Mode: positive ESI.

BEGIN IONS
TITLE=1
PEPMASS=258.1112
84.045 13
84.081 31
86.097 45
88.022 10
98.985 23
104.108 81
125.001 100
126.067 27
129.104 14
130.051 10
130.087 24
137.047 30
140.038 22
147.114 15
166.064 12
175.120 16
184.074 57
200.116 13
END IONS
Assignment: Small ions: 147.114 C6H15N2O2+, 130.051 C5H8NO3+, 126.067 C5H8N3O+, 104.108 C5H14NO+, 86.097 C5H12N+, 84.081 C5H10N+, 84.045 C4H6NO+. Formula: undetermined. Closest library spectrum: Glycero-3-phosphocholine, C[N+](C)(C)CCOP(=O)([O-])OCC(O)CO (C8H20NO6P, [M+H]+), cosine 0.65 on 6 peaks; too weak to name it. RT = 0.7 min

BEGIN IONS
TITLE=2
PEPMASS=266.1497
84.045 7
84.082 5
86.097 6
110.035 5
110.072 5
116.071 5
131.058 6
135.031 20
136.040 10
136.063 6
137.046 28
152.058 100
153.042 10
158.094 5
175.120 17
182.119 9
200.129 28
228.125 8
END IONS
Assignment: Small ions: 86.097 C5H12N+, 84.082 C5H10N+, 84.045 C4H6NO+. Formula: undetermined. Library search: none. RT = 1.0 min

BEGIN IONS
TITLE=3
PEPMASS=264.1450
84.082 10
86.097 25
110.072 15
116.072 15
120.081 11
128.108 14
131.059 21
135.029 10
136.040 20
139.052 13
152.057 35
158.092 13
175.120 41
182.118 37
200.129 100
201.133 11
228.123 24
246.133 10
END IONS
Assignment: Ion C11H22NO6+, likely [M+H]+ of C11H21NO6; structure open. Estimated probability 0.89. RT = 1.0 min.
Possible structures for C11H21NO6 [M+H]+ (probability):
- CC(C)CC(NCC(=O)C(O)C(O)CO)C(=O)O 0.19
- CC(C)CC(NCC1(O)OCC(O)C1O)C(=O)O (in silico) 0.16
- not listed 0.65
Fragment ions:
- 86.097 = C5H12N+ (C6H10O6 lost)
- 116.072 = C5H10NO2+ (C6H12O4 lost)
- 128.108 = C7H14NO+ (C4H8O5 lost)
- 135.029 = C4H7O5+ (C7H15NO lost)
- 136.040 = C7H6NO2+ (C4H16O4 lost)
- 152.057 = C4H10NO5+ (C7H12O lost)
- 182.118 = C10H16NO2+ (CH6O4 lost)
- 200.129 = C10H18NO3+ (CH2O2 + H2O lost)

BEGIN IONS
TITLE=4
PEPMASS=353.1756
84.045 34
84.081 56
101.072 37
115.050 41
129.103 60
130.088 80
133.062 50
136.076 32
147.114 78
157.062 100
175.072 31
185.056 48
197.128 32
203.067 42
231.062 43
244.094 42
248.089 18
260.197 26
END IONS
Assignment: Small ions: 130.088 C6H12NO2+, 115.050 C4H7N2O2+, 101.072 C4H9N2O+, 84.081 C5H10N+, 84.045 C4H6NO+. Formula: undetermined. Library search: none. RT = 1.2 min

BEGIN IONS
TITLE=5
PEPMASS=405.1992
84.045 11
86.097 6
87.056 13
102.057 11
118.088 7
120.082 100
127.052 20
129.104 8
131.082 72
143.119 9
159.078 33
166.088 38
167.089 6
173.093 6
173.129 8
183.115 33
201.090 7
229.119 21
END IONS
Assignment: Small ions: 143.119 C7H15N2O+, 131.082 C5H11N2O2+, 118.088 C5H12NO2+, 102.057 C4H8NO2+, 87.056 C3H7N2O+, 86.097 C5H12N+, 84.045 C4H6NO+. Candidate ion formulas, none certain: C16H29N4O8+ (91% of fragment height). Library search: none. RT = 1.4 min

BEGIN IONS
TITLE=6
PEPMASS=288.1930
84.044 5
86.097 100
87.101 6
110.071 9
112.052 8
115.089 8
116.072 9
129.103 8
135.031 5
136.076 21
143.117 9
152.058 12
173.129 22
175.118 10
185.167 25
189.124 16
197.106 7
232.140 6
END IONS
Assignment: Ion C13H26N3O4+, likely [M+H]+ of C13H25N3O4; structure open. Estimated probability 0.86. RT = 1.6 min.
Possible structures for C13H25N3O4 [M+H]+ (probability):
- Leu-Gly-Val, CC(C)CC(N)C(=O)NCC(=O)NC(C(=O)O)C(C)C 0.05
- Gly-Ile-Val, CCC(C)C(NC(=O)CN)C(=O)NC(C(=O)O)C(C)C 0.05
- not listed 0.90
Fragment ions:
- 86.097 = C5H12N+
- 112.052 = C4H6N3O+ (C9H20O3 lost)
- 173.129 = C8H17N2O2+ (C5H9NO2 lost)
- 185.167 = C10H21N2O+ (C3H5NO3 lost)
- 189.124 = C8H17N2O3+ (C5H9NO lost)

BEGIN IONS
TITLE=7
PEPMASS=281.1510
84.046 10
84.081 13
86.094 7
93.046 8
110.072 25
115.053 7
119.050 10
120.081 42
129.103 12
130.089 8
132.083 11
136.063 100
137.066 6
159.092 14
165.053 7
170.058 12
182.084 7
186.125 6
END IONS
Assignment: Tentative composition C14H21N2O4+. Estimated probability 0.54. RT = 1.7 min.
Possible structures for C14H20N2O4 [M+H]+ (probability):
- 2-(5-aminopentanoylamino)-3-(4-hydroxyphenyl)propanoic acid, NCCCCC(=O)NC(Cc1ccc(O)cc1)C(=O)O 0.27
- Val-Tyr, CC(C)C(N)C(=O)NC(Cc1ccc(O)cc1)C(=O)O 0.06
- not listed 0.67
Fragment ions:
- 84.046 = C4H6NO+ (C10H15NO3 lost)
- 84.081 = C5H10N+ (C9H11NO4 lost)
- 93.046 = C5H5N2+ (C9H16O4 lost)
- 119.050 = C8H7O+ (C6H14N2O3 lost)
- 136.063 = C7H8N2O+•
- 159.092 = C10H11N2+ (C4H10O4 lost)
- 170.058 = C8H10O4+•

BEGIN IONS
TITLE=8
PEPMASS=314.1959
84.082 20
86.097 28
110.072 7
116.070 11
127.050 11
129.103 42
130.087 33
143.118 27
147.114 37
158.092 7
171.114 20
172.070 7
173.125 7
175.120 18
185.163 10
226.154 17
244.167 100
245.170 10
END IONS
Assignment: Small ions: 116.070 C5H10NO2+, 110.072 C5H8N3+, 86.097 C5H12N+. Formula: undetermined. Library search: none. RT = 1.9 min

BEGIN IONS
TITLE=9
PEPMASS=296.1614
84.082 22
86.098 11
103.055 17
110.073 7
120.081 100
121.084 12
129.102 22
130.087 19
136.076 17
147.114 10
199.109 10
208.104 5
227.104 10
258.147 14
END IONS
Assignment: Tentative composition C14H22N3O4+. Another ion of the same compound would help confirm this. Estimated probability 0.88. RT = 2.0 min.
Fragment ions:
- 84.082 = C5H10N+
- 86.098 = C5H12N+
- 103.055 = C8H7+ (C6H15N3O4 lost)
- 130.087 = C6H12NO2+ (C8H10N2O2 lost)
- 147.114 = C6H15N2O2+ (C8H7NO2 lost)
- 199.109 = C9H15N2O3+ (C5H7NO lost)
- 227.104 = C10H15N2O4+ (C4H7N lost)
- 258.147 = C11H20N3O4+ (C3H2 lost)

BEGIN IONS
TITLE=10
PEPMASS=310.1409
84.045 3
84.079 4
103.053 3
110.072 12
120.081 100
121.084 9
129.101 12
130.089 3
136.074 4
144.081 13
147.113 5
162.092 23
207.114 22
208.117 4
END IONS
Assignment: Likely Ser-Phe-Gly, NC(CO)C(=O)NC(Cc1ccccc1)C(=O)NCC(=O)O or a close isomer (C14H19N3O5, [M+H]+). Estimated probability 0.74. RT = 2.1 min.
Possible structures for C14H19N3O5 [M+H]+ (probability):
- Ser-Phe-Gly, NC(CO)C(=O)NC(Cc1ccccc1)C(=O)NCC(=O)O 0.74
- not listed 0.26
Fragment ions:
- 110.072 = C5H8N3+
- 144.081 = C10H10N+ (C4H10N2O5 lost)
- 147.113 = C6H15N2O2+ (C8H5NO3 lost)
- 162.092 = C10H12NO+ (C4H8N2O4 lost)
- 207.114 = C11H15N2O2+ (C3H5NO3 lost)

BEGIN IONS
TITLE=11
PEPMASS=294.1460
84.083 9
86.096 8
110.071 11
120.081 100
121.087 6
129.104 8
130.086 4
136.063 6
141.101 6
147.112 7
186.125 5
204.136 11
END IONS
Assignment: Small ions: 86.096 C5H12N+. Candidate ion formulas, none certain: C14H20N3O4+ (66% of fragment height). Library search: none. RT = 2.3 min

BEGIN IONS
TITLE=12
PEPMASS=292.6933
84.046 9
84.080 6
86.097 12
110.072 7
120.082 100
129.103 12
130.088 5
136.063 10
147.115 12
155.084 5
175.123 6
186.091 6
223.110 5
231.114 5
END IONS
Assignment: Small ions: 86.097 C5H12N+. Formula: undetermined. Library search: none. RT = 2.3 min

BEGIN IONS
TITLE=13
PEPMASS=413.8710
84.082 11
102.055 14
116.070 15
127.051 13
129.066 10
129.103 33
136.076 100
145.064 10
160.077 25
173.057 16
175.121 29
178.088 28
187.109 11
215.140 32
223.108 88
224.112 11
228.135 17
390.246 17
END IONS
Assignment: Small ions: 173.057 C6H9N2O4+, 129.066 C5H9N2O2+, 102.055 C4H8NO2+. Formula: undetermined. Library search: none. RT = 2.9 min

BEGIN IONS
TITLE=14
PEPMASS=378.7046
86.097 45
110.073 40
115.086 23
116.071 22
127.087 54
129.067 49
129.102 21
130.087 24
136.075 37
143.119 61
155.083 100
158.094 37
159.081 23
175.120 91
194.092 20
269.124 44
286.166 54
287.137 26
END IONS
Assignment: Small ions: 143.119 C7H15N2O+, 129.067 C5H9N2O2+, 116.071 C5H10NO2+, 86.097 C5H12N+. Formula: undetermined. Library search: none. RT = 3.0 min

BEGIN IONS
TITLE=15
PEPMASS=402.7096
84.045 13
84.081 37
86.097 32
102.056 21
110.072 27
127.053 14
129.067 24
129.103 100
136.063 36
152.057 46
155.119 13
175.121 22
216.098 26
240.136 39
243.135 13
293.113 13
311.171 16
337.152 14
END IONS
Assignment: Small ions: 102.056 C4H8NO2+, 86.097 C5H12N+, 84.081 C5H10N+, 84.045 C4H6NO+. Formula: undetermined. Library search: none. RT = 3.0 min

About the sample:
Source: Kyphosus
MS platform: maXis
Study design: Untargeted LC-MS/MS of digesta from gut subsections of Kyphosus fish (stomach, midgut, hindgut, pyloric caeca) to describe how gut metabolomes change along the gastrointestinal tract. The design is observational, with five fish sampled at several gut positions, paired with 16S microbiota profiling.
Material: gut digesta
Gut section: pyloric caeca
Extract: 50% MeOH/H2O
Method: polar C18, ESI positive, DDA, maXis HD
Title: Fishgut Samples from Kona June 2019
Keywords: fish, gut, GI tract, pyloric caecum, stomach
